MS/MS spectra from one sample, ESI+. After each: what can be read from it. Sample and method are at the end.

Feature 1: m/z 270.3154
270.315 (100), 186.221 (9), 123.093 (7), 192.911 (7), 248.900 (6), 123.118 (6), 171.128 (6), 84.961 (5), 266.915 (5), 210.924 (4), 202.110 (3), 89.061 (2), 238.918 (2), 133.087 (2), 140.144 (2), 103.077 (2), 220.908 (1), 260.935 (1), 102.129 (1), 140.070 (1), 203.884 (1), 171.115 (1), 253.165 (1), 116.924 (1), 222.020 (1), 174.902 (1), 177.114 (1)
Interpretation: Tentative composition C18H40N+. This scan alone may not settle the call. Eluted at 117 s.

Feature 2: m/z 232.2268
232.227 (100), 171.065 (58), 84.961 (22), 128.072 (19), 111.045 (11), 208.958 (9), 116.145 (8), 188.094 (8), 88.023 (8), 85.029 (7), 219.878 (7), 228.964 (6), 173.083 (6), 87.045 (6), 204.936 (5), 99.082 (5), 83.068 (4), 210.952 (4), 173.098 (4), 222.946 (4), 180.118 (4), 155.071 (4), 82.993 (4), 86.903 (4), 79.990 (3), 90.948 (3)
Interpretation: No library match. Formula: undetermined. Small ions: 116.145 C7H18N+. Eluted at 122 s.

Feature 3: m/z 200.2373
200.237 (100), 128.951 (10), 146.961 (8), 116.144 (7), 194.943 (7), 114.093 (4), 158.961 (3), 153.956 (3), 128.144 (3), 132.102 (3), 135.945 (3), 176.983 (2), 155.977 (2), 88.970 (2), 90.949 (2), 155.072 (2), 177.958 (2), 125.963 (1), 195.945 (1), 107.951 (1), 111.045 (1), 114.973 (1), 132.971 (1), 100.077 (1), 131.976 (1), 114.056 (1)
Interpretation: The ion is C13H30N+. This scan alone may not settle the call. Eluted at 125 s.

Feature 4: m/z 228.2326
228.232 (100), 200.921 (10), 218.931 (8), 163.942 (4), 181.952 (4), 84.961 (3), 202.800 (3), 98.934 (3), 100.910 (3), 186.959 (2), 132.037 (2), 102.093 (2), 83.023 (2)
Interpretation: Reads as inorganic or metal-containing ion. Estimated probability 0.80. Eluted at 102 s.

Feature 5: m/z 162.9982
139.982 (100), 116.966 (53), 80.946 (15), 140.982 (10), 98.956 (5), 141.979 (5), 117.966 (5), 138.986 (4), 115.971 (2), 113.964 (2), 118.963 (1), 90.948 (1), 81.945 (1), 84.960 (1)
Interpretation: Reads as inorganic or metal-containing ion. Estimated probability 0.80. Eluted at 108 s.

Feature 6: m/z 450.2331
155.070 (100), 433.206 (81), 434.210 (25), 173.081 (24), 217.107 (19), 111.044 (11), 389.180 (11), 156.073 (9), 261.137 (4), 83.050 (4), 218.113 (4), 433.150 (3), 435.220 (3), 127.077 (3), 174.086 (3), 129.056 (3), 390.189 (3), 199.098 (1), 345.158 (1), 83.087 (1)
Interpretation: Main product ions: 433.206 C20H33O10+, 217.107 C10H17O5+, 173.081 C8H13O4+. Likely 1,4,7,14,17,20-hexaoxacyclohexacosane-8,13,21,26-tetrone, O=C1CCCCC(=O)OCCOCCOC(=O)CCCCC(=O)OCCOCCO1 (C20H32O10, [M+NH4]+). Class: Carboxylic acids and derivatives. Estimated probability 0.74. Eluted at 131 s.
Possible structures for C20H32O10 [M+NH4]+ (probability): 0.74 1,4,7,14,17,20-hexaoxacyclohexacosane-8,13,21,26-tetrone, O=C1CCCCC(=O)OCCOCCOC(=O)CCCCC(=O)OCCOCCO1; 0.26 none of these

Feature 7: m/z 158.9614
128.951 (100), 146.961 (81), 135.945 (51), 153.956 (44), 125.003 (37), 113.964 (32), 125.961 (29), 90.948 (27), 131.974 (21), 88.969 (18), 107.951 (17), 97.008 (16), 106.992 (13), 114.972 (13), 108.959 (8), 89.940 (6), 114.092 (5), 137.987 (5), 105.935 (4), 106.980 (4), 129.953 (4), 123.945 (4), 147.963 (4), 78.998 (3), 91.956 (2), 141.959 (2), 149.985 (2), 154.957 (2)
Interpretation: Reads as inorganic or metal-containing ion. Estimated probability 0.80. Eluted at 112 s.

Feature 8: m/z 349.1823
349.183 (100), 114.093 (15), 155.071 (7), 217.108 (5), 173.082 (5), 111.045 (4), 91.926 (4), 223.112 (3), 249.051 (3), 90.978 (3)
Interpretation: Tentative composition C14H30NaO8+. This ion alone may not settle the call. Eluted at 114 s.

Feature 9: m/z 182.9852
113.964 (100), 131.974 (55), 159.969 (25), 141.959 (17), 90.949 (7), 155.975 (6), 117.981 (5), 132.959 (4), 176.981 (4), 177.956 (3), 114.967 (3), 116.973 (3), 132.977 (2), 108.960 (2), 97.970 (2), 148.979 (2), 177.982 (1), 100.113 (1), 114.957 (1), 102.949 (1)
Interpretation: Reads as inorganic or metal-containing ion. Estimated probability 0.80. Eluted at 111 s.

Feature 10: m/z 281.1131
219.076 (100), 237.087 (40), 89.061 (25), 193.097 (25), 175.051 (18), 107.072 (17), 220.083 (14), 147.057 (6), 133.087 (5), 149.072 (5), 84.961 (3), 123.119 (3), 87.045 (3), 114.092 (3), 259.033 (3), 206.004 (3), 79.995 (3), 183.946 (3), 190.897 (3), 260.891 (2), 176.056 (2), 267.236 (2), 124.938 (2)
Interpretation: Tentative composition C13H17N2O5+. This ion alone may not settle the call. Estimated probability 0.72. Eluted at 131 s.

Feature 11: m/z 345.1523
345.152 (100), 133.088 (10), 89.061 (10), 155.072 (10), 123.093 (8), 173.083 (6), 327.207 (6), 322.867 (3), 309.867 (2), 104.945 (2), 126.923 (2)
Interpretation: Tentative composition C14H26NaO8+. This ion alone may not settle the call. Estimated probability 0.86. Eluted at 115 s.

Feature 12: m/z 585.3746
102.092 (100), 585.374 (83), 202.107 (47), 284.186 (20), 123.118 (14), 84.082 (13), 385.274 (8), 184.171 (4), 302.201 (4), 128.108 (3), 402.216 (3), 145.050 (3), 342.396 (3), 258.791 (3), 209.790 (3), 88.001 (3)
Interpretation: Main product ions: 202.107 C9H16NO4+, 102.092 C5H12NO+. Tentative composition C30H53N2O9+. Estimated probability 0.69. Eluted at 120 s.
Possible structures for C30H52N2O9 [M+H]+ (probability): 0.10 CC1(C)CC(OC(=O)CCC(=O)OC2CC(C)(C)N(CCOC(=O)CCC(=O)O)C(C)(C)C2)CC(C)(C)N1CCO (in silico); 0.90 none of these

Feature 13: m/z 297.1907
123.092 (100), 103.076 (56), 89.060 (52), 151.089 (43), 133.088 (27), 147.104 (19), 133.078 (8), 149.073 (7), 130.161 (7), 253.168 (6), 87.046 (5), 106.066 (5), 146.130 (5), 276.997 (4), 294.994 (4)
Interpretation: Main product ions: 147.104 C7H15O3+, 133.088 C6H13O3+, 103.076 C5H11O2+, 89.060 C4H9O2+. Tentative composition C13H29O7+. Estimated probability 0.81. Eluted at 124 s.

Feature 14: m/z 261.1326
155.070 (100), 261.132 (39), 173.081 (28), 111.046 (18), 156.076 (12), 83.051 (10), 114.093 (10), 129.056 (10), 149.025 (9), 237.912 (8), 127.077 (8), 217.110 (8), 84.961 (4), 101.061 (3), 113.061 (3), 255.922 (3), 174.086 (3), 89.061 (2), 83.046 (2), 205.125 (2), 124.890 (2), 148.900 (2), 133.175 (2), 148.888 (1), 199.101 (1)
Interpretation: Probably not a sample metabolite as such: magnesium adduct ion, MgC12H19N3O2+. Estimated probability 0.65. Eluted at 127 s.

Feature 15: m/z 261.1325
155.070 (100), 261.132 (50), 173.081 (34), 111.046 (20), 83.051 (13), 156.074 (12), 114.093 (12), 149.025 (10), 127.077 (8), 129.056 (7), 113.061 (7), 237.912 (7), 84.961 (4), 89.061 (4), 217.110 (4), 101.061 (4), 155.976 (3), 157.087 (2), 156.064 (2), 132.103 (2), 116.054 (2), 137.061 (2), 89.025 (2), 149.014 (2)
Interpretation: Probably not a sample metabolite as such: magnesium adduct ion, MgC12H19N3O2+. Estimated probability 0.65. Eluted at 100 s.

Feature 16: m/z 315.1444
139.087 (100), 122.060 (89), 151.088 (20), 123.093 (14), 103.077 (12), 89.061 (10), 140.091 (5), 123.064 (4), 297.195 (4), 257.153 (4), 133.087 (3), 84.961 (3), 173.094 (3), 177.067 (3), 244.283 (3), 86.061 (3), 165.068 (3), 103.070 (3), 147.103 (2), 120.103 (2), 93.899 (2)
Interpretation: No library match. Formula: undetermined. Small ions: 123.093 C7H11N2+, 103.077 C5H11O2+, 89.061 C4H9O2+. Eluted at 127 s.

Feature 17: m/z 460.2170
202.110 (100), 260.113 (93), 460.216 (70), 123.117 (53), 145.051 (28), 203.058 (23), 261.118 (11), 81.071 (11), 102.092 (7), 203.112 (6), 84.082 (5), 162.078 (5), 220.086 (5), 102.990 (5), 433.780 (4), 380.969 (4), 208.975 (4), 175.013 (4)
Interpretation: Assigned ions: 260.113 C11H18NO6+, 203.058 C8H11O6+, 145.051 C6H9O4+, 123.117 C9H15+, 102.092 C5H12NO+, 81.071 C6H9+. Tentative composition C21H34NO10+. Estimated probability 0.58. Eluted at 121 s.
Possible structures for C21H33NO10 [M+H]+ (probability): 0.11 CC1(C)CC(OC(=O)CCC(=O)O)CC(C)(C)N1CCOC(=O)CCC(=O)OCC(=O)O (in silico); 0.89 none of these

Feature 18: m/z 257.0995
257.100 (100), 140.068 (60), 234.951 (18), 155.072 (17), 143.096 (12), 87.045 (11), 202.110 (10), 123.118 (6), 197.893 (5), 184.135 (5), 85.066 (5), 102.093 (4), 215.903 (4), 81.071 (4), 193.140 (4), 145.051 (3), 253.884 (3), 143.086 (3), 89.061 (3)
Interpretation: The ion is C10H18NaO6+. This ion alone may not settle the call. Some main peaks are unassigned, so the spectrum may be mixed. Eluted at 109 s.

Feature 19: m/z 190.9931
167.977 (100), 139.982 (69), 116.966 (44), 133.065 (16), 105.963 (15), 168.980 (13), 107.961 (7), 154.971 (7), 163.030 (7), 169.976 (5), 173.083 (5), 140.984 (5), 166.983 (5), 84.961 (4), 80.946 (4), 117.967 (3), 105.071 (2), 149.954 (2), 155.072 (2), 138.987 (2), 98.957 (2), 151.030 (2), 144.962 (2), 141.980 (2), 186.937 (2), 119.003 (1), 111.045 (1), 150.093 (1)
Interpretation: Reads as inorganic or metal-containing ion. Estimated probability 0.80. Eluted at 116 s.

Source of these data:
Species: Homo sapiens
Mass spectrometer: Q Exactive
Preparation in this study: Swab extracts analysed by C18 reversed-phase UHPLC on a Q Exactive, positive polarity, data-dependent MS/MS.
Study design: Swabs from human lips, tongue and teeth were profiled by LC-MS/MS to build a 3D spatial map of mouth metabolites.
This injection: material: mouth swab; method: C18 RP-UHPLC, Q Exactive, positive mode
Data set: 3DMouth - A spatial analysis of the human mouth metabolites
Keywords: Human, Swab, Mouth, Teeth
Repository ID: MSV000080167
